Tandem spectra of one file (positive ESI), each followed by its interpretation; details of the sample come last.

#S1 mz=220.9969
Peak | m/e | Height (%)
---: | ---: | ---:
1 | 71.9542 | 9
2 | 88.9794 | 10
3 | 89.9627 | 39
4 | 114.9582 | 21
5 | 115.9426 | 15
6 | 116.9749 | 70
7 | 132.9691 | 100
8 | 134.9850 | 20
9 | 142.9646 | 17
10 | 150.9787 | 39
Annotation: Reads as inorganic or metal-containing ion. RT = 740 s

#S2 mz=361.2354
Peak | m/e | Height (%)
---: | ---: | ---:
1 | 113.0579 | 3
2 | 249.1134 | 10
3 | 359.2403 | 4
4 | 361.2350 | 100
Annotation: Tentative composition C20H34NaO4+. RT = 648 s

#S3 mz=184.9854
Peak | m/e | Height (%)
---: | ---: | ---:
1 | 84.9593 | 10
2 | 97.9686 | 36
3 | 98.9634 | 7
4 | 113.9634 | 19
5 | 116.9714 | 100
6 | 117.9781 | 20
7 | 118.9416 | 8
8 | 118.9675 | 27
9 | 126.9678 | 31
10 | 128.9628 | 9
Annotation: Reads as inorganic or metal-containing ion. RT = 733 s

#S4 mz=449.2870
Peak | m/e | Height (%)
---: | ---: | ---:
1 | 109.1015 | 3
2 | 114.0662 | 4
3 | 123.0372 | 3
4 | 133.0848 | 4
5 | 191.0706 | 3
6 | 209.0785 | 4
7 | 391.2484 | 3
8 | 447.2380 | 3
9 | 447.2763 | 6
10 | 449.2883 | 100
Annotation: Tentative composition C24H42NaO6+. This ion alone may not settle the call. RT = 619 s

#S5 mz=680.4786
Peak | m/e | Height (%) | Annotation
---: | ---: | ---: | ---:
1 | 439.2008 | 18 | 
2 | 495.2652 | 99 | C30H40O4P+
3 | 496.2690 | 28 | 
4 | 551.3271 | 100 | C34H48O4P+
5 | 552.3296 | 40 | 
6 | 607.3892 | 87 | C38H56O4P+
7 | 608.3934 | 34 | 
8 | 663.4524 | 62 | C42H64O4P+
9 | 664.4556 | 32 | 
10 | 665.4597 | 8 | 
Annotation: [M+NH4]+ of C42H63O4P, probably Tris(2,4-di-tert-butylphenyl)phosphate, CC(C)(C)c1ccc(OP(=O)(Oc2ccc(C(C)(C)C)cc2C(C)(C)C)Oc2ccc(C(C)(C)C)cc2C(C)(C)C)c(C(C)(C)C)c1. RT = 654 s.
Candidates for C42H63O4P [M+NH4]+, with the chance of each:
Tris(2,4-di-tert-butylphenyl)phosphate, CC(C)(C)c1ccc(OP(=O)(Oc2ccc(C(C)(C)C)cc2C(C)(C)C)Oc2ccc(C(C)(C)C)cc2C(C)(C)C)c(C(C)(C)C)c1 0.80
other 0.20

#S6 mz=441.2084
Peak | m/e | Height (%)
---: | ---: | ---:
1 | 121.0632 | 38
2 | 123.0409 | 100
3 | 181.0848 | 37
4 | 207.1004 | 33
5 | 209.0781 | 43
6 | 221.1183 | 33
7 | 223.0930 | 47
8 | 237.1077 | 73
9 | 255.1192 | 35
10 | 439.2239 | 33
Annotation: The ion is C20H34NaO9+. A better scan would help confirm this. RT = 685 s

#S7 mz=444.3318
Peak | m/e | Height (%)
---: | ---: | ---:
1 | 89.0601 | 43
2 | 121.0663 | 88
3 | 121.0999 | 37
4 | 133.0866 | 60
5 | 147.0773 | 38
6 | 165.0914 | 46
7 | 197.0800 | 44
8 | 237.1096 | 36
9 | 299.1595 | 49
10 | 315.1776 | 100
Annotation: Tentative composition C24H46NO6+. RT = 647 s

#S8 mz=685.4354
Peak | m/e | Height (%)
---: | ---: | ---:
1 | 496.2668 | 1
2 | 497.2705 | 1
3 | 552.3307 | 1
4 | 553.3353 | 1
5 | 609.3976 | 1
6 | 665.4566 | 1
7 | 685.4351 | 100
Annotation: Tentative composition C42H63NaO4P+. This ion alone may not settle the call. RT = 655 s

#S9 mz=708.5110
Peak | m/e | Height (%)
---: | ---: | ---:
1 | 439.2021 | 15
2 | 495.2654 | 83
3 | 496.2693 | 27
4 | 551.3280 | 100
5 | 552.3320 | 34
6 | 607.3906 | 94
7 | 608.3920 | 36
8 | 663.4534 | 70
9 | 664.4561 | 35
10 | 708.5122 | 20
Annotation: Precursor loses C2H7N to 663.4534. Candidate ion formulas, none certain: C46H66N3O3+ (53% of fragment height). RT = 655 s

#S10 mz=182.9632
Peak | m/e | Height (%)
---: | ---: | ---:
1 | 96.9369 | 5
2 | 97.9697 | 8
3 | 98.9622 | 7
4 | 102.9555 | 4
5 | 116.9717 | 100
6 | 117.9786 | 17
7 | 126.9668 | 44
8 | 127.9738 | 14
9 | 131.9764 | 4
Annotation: Reads as inorganic or metal-containing ion. RT = 731 s

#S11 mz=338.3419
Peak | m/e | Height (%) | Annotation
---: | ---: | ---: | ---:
1 | 69.0703 | 55 | C5H9+
2 | 83.0858 | 100 | C6H11+
3 | 93.0694 | 62 | C7H9+
4 | 97.0647 | 54 | C6H9O+
5 | 97.1007 | 73 | C7H13+
6 | 111.0807 | 54 | C7H11O+
7 | 114.0904 | 58 | C6H12NO+
8 | 121.0999 | 63 | 
9 | 135.1163 | 100 | C10H15+
10 | 338.3428 | 66 | C22H44NO+ precursor
Annotation: Ion C22H44NO+, likely [M+H]+ of C22H43NO; structure open. RT = 550 s

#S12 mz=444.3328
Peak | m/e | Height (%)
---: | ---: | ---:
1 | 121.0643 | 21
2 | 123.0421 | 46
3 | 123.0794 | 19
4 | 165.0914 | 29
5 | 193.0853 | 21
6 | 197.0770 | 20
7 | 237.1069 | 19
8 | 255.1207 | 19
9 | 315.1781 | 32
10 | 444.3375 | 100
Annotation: The ion is C24H46NO6+. A better scan would help confirm this. RT = 616 s

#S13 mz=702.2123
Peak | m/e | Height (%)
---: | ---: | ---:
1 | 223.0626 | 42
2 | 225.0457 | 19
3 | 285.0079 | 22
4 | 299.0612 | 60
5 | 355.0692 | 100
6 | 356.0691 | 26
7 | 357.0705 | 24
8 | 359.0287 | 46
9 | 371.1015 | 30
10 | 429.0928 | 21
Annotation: Reads as siloxane background ion. RT = 558 s

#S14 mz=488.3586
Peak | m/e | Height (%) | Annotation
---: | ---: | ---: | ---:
1 | 121.0646 | 100 | C8H9O+
2 | 123.0420 | 71 | 
3 | 123.0808 | 81 | C8H11O+
4 | 133.0864 | 72 | 
5 | 195.1033 | 57 | 
6 | 209.0777 | 76 | 
Annotation: The ion is C26H50NO7+. A better scan would help confirm this. RT = 641 s

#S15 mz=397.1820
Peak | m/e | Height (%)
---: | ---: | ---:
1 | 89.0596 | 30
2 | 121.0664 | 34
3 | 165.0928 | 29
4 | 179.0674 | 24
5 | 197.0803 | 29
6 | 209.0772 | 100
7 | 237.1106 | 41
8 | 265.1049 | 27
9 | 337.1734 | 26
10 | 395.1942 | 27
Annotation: Tentative composition C18H30NaO8+. A better scan would help confirm this. RT = 715 s

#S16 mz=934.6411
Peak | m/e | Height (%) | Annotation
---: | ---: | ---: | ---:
1 | 415.1758 | 77 | C23H27O7+
2 | 471.2383 | 81 | C27H35O7+
3 | 472.2408 | 23 | 
4 | 527.3011 | 100 | C31H43O7+
5 | 528.3036 | 31 | 
6 | 581.2393 | 45 | C32H37O10+
7 | 583.3638 | 25 | C35H51O7+
8 | 637.3012 | 39 | C36H45O10+
9 | 693.3636 | 32 | C40H53O10+
10 | 731.4147 | 23 | 
Annotation: Tentatively CC(C)(C)c1cc(CCC(=O)OCC(CO)(COC(=O)CCc2cc(C(C)(C)C)c(O)c(C(C)(C)C)c2)COC(=O)CCc2cc(C(C)(C)C)c(O)c(C(C)(C)C)c2)cc(C(C)(C)C)c1O (C56H84O10, [M+NH4]+). A better scan would help confirm this. RT = 565 s.
Candidates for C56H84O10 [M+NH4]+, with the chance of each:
CC(C)(C)c1cc(CCC(=O)OCC(CO)(COC(=O)CCc2cc(C(C)(C)C)c(O)c(C(C)(C)C)c2)COC(=O)CCc2cc(C(C)(C)C)c(O)c(C(C)(C)C)c2)cc(C(C)(C)C)c1O 0.64
other 0.36

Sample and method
Source: Homo sapiens
Mass spectrometer: maXis
Study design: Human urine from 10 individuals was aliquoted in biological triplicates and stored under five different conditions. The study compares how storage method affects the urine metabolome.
Material: urine
Treatment: shipping simulation
Dataset: Urine Storage Study 5.16.22
